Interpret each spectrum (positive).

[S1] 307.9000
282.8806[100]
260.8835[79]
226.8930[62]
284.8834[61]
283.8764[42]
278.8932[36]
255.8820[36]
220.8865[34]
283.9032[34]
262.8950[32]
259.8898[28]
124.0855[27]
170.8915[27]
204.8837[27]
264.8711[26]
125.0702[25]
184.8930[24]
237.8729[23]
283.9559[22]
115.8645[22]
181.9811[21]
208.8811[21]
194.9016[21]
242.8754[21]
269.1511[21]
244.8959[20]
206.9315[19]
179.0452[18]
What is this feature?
Likely inorganic or metal-containing ion. Confidence 0.65. Elutes at 10.2 min.

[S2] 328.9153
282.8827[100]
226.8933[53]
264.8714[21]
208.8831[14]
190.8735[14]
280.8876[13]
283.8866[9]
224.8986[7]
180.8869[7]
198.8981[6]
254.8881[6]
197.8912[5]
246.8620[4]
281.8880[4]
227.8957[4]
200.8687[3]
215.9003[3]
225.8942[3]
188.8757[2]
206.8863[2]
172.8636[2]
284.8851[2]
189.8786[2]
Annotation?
Likely inorganic or metal-containing ion. Confidence 0.80. Elutes at 10.3 min.

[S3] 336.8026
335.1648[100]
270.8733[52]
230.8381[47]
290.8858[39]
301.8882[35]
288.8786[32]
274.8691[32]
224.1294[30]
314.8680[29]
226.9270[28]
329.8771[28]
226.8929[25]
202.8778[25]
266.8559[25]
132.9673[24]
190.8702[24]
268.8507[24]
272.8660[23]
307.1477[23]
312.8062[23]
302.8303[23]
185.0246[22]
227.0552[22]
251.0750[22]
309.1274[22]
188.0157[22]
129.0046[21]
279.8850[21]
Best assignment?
Likely inorganic or metal-containing ion. Confidence 0.65. Elutes at 10.4 min.

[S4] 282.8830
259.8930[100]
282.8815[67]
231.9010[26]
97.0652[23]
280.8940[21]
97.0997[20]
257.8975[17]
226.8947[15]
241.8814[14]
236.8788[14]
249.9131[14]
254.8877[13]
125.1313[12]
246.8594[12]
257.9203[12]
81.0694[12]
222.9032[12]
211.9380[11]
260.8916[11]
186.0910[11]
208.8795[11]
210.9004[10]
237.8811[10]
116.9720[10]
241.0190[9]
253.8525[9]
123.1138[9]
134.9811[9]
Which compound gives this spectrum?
Likely inorganic or metal-containing ion. Confidence 0.65. Elutes at 10.3 min.

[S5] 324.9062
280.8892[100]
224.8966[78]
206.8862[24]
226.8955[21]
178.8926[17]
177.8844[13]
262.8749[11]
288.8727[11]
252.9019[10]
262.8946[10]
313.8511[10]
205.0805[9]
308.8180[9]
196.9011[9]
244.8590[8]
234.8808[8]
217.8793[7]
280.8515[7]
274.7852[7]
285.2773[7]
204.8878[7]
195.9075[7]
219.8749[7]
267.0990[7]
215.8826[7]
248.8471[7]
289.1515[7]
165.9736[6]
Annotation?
Likely inorganic or metal-containing ion. Confidence 0.65. Elutes at 10.4 min.

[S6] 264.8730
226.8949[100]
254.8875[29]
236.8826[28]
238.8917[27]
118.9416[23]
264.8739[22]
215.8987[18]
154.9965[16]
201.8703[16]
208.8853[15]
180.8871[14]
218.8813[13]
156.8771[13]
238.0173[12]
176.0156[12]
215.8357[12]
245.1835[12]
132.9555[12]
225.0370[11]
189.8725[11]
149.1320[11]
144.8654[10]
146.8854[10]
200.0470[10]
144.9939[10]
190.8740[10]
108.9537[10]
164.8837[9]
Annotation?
Likely inorganic or metal-containing ion. Confidence 0.65. Elutes at 10.5 min.

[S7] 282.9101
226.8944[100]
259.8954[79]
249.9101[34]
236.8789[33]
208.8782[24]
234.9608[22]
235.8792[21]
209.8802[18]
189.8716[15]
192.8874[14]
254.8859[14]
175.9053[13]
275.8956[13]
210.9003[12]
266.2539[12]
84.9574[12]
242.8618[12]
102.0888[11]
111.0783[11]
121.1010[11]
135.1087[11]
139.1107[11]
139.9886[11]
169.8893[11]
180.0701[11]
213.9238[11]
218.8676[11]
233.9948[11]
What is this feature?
Likely inorganic or metal-containing ion. Confidence 0.65. Elutes at 10.2 min.

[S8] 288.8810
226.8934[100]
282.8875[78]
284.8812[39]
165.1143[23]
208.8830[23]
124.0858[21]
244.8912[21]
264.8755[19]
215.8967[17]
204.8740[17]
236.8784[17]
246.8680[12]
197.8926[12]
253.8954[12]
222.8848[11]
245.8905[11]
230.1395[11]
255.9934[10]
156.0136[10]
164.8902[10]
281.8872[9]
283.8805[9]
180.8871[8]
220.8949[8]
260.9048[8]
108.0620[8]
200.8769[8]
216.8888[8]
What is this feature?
Likely inorganic or metal-containing ion. Confidence 0.65. Elutes at 10.2 min.

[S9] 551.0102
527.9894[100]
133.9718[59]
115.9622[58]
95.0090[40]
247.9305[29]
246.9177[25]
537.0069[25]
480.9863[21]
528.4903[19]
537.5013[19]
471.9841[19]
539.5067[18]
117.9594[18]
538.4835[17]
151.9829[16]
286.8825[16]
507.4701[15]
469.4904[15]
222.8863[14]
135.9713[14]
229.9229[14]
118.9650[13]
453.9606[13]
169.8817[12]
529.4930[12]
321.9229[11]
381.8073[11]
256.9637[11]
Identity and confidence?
Likely inorganic or metal-containing ion. Confidence 0.65. Elutes at 10.1 min.

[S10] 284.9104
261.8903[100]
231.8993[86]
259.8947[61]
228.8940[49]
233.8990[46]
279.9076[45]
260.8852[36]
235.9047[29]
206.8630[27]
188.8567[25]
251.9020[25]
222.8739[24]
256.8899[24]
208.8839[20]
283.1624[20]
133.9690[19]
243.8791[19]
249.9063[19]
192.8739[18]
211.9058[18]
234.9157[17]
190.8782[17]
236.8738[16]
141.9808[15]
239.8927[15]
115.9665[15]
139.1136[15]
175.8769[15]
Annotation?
Likely inorganic or metal-containing ion. Confidence 0.65. Elutes at 10.1 min.

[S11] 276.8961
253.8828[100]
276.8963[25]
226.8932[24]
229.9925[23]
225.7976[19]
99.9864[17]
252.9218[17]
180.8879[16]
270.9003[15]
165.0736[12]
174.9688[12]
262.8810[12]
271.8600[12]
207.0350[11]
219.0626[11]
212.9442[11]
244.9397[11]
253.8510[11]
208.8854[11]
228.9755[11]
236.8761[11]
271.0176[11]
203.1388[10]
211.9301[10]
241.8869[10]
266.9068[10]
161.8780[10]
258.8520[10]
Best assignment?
Likely inorganic or metal-containing ion. Confidence 0.65. Elutes at 10.4 min.

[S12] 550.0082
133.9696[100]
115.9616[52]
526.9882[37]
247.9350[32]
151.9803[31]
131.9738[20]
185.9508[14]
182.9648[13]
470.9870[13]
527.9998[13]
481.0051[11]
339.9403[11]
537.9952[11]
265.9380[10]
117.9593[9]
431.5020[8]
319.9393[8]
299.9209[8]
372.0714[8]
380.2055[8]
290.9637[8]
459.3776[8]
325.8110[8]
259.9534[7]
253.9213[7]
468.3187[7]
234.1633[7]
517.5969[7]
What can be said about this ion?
Likely inorganic or metal-containing ion. Confidence 0.65. Elutes at 10.2 min.

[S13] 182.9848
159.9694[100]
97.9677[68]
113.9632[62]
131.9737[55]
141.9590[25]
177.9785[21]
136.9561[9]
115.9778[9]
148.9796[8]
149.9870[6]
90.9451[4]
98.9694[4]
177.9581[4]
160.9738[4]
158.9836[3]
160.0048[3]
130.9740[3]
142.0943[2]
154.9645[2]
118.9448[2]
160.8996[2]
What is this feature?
Likely inorganic or metal-containing ion. Confidence 0.80. Elutes at 10.3 min.

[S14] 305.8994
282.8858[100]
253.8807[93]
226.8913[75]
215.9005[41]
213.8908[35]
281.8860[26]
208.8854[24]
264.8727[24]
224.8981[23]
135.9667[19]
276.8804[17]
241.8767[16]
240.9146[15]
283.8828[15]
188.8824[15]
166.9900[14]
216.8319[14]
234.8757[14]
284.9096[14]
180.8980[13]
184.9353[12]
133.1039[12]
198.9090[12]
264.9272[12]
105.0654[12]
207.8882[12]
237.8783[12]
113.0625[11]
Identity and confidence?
Likely inorganic or metal-containing ion. Confidence 0.65. Elutes at 10.3 min.

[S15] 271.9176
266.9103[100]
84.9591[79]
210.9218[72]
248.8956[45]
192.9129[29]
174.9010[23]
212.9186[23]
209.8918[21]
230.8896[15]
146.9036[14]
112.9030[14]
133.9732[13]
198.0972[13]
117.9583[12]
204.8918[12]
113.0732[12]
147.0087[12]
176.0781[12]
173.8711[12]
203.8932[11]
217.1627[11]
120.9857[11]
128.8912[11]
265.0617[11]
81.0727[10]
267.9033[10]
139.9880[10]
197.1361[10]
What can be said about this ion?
Likely inorganic or metal-containing ion. Confidence 0.65. Elutes at 10.2 min.

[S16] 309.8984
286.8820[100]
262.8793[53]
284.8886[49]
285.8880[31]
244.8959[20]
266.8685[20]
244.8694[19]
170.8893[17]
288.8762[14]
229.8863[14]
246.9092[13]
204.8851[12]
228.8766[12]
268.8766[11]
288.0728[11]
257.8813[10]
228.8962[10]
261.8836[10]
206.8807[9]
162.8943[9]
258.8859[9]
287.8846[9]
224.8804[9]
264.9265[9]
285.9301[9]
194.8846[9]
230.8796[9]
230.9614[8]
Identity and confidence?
Likely inorganic or metal-containing ion. Confidence 0.65. Elutes at 10.2 min.

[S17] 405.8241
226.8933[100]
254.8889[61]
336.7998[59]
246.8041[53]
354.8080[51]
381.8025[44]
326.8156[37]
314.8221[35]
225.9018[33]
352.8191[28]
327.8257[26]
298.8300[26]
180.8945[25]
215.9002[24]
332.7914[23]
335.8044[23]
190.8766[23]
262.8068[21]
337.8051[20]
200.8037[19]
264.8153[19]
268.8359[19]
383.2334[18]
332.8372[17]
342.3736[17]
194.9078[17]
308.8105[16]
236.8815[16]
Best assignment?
Likely inorganic or metal-containing ion. Confidence 0.65. Elutes at 10.4 min.

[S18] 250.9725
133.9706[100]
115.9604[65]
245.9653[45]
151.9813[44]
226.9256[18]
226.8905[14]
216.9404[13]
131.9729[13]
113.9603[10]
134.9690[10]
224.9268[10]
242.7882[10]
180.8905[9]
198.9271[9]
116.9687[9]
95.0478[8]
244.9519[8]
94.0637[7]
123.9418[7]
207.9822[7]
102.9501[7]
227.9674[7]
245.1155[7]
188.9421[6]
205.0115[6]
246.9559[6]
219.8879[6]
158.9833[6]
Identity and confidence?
Likely inorganic or metal-containing ion. Confidence 0.65. Elutes at 10.4 min.

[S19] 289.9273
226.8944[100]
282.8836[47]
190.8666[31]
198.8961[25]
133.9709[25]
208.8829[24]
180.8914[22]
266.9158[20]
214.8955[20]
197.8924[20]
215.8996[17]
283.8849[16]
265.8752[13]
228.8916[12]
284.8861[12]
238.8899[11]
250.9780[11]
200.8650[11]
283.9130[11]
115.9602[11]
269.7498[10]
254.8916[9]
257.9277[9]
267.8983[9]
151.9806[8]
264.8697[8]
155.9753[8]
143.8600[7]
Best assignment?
Likely inorganic or metal-containing ion. Confidence 0.65. Elutes at 10.3 min.

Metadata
Organism: Homo sapiens
Acquired on: maXis
Method: RP C18 LC-MS/MS positive, maXis qTOF
Material: feces (swab extract)
Extract: 90% ethanol
Study: AMG 500 antibiotics 09222016
Repository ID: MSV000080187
